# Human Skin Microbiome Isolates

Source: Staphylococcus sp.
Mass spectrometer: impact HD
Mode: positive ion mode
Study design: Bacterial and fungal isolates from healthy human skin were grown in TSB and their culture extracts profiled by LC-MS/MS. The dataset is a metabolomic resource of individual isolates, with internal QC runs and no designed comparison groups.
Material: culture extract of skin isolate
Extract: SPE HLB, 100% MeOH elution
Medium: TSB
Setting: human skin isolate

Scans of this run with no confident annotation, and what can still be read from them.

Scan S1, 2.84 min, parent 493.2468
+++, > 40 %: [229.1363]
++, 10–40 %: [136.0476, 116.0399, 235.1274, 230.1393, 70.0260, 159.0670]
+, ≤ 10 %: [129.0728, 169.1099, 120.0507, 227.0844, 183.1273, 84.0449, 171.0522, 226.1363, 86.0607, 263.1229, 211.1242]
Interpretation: By mass alone: 159.0670 C8H7N4+, 84.0449 C4H6NO+. No confident formula. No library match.

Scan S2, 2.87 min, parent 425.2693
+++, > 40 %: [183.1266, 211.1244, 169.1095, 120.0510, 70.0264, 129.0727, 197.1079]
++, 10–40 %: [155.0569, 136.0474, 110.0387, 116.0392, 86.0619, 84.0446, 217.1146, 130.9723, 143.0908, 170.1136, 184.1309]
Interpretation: By mass alone: 84.0446 C4H6NO+. Often a marker: 84.0446 (glutamate or glutamine fragment); isomers are possible. No confident formula. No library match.

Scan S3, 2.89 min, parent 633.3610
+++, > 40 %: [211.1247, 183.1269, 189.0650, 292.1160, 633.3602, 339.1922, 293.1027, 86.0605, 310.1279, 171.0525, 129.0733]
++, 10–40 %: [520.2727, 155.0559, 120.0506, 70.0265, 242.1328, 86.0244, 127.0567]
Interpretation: By mass alone: 86.0605 C4H8NO+. No confident formula. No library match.

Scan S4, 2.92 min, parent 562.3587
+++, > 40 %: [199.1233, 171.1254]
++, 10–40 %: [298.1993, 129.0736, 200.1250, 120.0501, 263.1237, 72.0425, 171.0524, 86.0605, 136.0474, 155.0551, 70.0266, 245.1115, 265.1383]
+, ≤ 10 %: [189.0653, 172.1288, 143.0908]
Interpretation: By mass alone: 86.0605 C4H8NO+. No confident formula. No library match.

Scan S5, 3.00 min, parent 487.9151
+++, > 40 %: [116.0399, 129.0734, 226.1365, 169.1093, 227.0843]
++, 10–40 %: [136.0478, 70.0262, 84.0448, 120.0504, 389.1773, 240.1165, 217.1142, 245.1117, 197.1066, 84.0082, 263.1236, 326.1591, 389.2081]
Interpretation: By mass alone: 84.0448 C4H6NO+, 84.0082 C3H2NO2+. Often a marker: 84.0448 (glutamate or glutamine fragment); isomers are possible. No confident formula. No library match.

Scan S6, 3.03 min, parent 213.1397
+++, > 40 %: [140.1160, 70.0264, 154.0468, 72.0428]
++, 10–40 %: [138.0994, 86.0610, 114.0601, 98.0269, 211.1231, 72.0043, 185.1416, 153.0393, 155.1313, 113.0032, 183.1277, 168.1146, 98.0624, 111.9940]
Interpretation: Precursor loses CH2O to 183.1277. No confident formula. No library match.

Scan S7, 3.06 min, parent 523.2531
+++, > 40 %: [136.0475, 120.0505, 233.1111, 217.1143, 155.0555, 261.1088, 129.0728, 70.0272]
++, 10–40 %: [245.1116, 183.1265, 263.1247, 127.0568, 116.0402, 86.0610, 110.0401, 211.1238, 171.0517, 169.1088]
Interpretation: By mass alone: 169.1088 C7H13N4O+. No confident formula. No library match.

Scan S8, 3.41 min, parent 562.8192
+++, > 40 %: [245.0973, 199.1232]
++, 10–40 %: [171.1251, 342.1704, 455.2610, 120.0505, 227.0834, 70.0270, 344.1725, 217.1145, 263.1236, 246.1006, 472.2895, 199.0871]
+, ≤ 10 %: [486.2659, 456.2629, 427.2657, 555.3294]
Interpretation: No confident formula. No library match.
